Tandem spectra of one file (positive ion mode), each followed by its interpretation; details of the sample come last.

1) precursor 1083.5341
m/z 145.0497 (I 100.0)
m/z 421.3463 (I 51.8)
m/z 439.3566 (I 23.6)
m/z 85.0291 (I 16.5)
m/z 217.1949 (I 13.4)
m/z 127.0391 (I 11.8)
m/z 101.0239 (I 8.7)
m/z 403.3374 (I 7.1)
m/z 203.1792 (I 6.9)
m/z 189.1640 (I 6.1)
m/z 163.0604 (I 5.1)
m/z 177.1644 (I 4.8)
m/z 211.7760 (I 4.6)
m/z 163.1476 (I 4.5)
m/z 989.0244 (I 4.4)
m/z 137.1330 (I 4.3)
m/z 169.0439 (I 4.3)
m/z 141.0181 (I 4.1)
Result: Ion formula probably C54H83O22+. Observed at 351 s.
Annotated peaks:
  439.3566 = C30H47O2+
  421.3463 = C30H45O+
  403.3374 = C30H43+
  217.1949 = C16H25+
  203.1792 = C15H23+
  189.1640 = C14H21+
  177.1644 = C13H21+
  163.1476 = C12H19+
  163.0604 = C6H11O5+
  145.0497 = C6H9O4+
  141.0181 = C6H5O4+
  137.1330 = C10H17+
  127.0391 = C6H7O3+
  101.0239 = C4H5O3+
  85.0291 = C4H5O2+

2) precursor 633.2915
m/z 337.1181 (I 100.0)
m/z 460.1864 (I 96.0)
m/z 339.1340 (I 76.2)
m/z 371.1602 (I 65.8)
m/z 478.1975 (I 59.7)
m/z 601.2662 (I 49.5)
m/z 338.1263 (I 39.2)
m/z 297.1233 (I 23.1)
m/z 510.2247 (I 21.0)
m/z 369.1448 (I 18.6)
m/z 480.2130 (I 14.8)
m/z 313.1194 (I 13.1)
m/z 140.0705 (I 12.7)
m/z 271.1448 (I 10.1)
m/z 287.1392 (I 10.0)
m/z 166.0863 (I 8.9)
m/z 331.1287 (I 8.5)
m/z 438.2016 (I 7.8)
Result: [M+H]+ of C34H40N4O8; best candidate, uncertain: C=CC1=C(C)C(Cc2[nH]c(C3c4[nH]c(CC5NC(=O)C(C)=C5CCO)c(C)c4C(=O)C3C(=O)OC)c(CCC(=O)O)c2C)NC1=O. Observed at 346 s.
Chance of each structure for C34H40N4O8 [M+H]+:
  C=CC1=C(C)C(Cc2[nH]c(C3c4[nH]c(CC5NC(=O)C(C)=C5CCO)c(C)c4C(=O)C3C(=O)OC)c(CCC(=O)O)c2C)NC1=O: 67%
  not listed: 33%
Annotated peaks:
  601.2662 = C33H37N4O7+ loss of CH4O
  510.2247 = C27H32N3O7+
  480.2130 = C26H30N3O6+
  478.1975 = C26H28N3O6+
  460.1864 = C26H26N3O5+
  438.2016 = C24H28N3O5+
  371.1602 = C20H23N2O5+
  369.1448 = C20H21N2O5+
  339.1340 = C19H19N2O4+
  338.1263 = C19H18N2O4+•
  337.1181 = C19H17N2O4+
  331.1287 = C17H19N2O5+
  313.1194 = C17H17N2O4+
  297.1233 = C17H17N2O3+
  287.1392 = C16H19N2O3+
  271.1448 = C16H19N2O2+
  166.0863 = C9H12NO2+
  140.0705 = C7H10NO2+

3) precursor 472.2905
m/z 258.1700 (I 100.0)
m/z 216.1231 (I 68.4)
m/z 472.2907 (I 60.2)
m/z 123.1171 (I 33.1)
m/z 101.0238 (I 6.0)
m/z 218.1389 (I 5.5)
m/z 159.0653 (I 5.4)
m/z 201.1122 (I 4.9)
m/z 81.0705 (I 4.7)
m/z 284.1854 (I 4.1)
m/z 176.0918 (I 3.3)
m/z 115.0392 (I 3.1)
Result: Tentative formulas, best first: C24H42NO8+ (score 0.90, explains 100%). If C24H42NO8+: peaks explained: 284.1854 C15H26NO4+, 258.1700 C13H24NO4+, 218.1389 C10H20NO4+, 216.1231 C10H18NO4+, 201.1122 C10H17O4+, 159.0653 C7H11O4+, 123.1171 C9H15+, 101.0238 C4H5O3+, 81.0705 C6H9+. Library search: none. Observed at 345 s.

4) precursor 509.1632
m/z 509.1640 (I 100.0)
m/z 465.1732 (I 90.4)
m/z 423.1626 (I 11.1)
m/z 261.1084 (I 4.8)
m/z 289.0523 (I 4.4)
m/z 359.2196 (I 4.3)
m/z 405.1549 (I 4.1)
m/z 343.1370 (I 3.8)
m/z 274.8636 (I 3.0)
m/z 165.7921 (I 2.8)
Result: Ion C22H30NaO12+, likely [M+Na]+ of C22H30O12; structure open. Observed at 340 s.
Annotated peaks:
  509.1640 = C22H30NaO12+ (precursor)
  465.1732 = C21H30NaO10+ loss of CO2
  423.1626 = C19H28NaO9+ loss of C3H2O3
  405.1549 = C21H25O8+
  343.1370 = C14H24NaO8+
  289.0523 = C9H14NaO9+

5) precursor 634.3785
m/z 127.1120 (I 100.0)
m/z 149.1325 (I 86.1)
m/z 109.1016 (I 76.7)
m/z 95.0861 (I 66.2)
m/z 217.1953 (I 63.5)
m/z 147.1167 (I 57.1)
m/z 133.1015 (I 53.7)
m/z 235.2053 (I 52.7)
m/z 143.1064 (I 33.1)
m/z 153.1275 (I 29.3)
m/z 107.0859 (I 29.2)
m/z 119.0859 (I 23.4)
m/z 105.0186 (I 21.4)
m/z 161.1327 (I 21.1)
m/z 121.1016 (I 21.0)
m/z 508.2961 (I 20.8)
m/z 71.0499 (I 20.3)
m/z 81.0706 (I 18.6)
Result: By mass alone: 161.1327 C12H17+, 153.1275 C10H17O+, 149.1325 C11H17+, 147.1167 C11H15+, 133.1015 C10H13+, 127.1120 C8H15O+, 121.1016 C9H13+, 119.0859 C9H11+, 109.1016 C8H13+, 107.0859 C8H11+, 105.0186 C3H5O4+, 95.0861 C7H11+, 81.0706 C6H9+. Tentative formulas, best first: C31H56NO12+ (score 0.26, explains 93%). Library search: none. Observed at 345 s.

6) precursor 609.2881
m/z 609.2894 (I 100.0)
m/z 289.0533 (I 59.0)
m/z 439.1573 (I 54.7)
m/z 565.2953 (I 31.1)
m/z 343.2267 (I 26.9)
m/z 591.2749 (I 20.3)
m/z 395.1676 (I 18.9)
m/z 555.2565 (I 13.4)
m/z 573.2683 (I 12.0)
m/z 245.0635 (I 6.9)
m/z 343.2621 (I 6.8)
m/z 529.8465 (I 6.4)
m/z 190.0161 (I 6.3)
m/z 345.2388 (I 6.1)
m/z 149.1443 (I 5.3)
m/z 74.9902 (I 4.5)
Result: Ion C29H46NaO12+, likely [M+Na]+ of C29H46O12; structure open. Observed at 339 s.
Annotated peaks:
  609.2894 = C29H46NaO12+ (precursor)
  439.1573 = C19H28NaO10+
  395.1676 = C18H28NaO8+
  343.2621 = C21H36NaO2+
  343.2267 = C22H31O3+
  289.0533 = C9H14NaO9+
  245.0635 = C8H14NaO7+

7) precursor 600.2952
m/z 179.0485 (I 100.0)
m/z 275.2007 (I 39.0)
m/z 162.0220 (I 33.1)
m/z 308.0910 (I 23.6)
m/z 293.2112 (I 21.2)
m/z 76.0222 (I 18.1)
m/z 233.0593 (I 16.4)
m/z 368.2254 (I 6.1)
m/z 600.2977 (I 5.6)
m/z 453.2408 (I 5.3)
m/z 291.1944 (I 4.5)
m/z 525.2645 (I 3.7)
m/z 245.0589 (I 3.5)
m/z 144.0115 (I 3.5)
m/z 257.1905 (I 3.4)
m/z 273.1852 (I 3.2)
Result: Ion formula probably C28H46N3O9S+. Observed at 347 s.
Chance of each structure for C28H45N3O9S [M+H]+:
  CCC=CCC=CC(CC(=O)CCCCCCCC(=O)O)SCC(NC(=O)CCC(N)C(=O)O)C(=O)NCC(=O)O (in silico): 13%
  not listed: 87%
Annotated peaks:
  600.2977 = C28H46N3O9S+ (precursor)
  368.2254 = C20H34NO3S+
  293.2112 = C18H29O3+
  275.2007 = C18H27O2+
  162.0220 = C5H8NO3S+
  76.0222 = C2H6NS+

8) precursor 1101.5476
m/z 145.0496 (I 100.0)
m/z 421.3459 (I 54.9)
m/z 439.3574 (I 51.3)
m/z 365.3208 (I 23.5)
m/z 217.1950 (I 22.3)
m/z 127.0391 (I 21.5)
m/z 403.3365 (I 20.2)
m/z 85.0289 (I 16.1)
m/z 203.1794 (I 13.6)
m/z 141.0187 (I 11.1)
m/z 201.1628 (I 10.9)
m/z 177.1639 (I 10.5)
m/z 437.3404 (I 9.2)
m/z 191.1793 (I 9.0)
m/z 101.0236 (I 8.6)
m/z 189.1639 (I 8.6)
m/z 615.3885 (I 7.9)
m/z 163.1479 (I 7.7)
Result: Ion formula probably C54H85O23+. Observed at 348 s.
Annotated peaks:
  615.3885 = C36H55O8+
  439.3574 = C30H47O2+
  437.3404 = C30H45O2+
  421.3459 = C30H45O+
  403.3365 = C30H43+
  365.3208 = C27H41+
  217.1950 = C16H25+
  203.1794 = C15H23+
  191.1793 = C14H23+
  189.1639 = C14H21+
  177.1639 = C13H21+
  163.1479 = C12H19+
  145.0496 = C6H9O4+
  141.0187 = C6H5O4+
  127.0391 = C6H7O3+
  101.0236 = C4H5O3+
  85.0289 = C4H5O2+

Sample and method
Study organism: Viridiplantae
Mass spectrometer: Orbitrap Fusion
Setting: botanical garden, adult live plants
Data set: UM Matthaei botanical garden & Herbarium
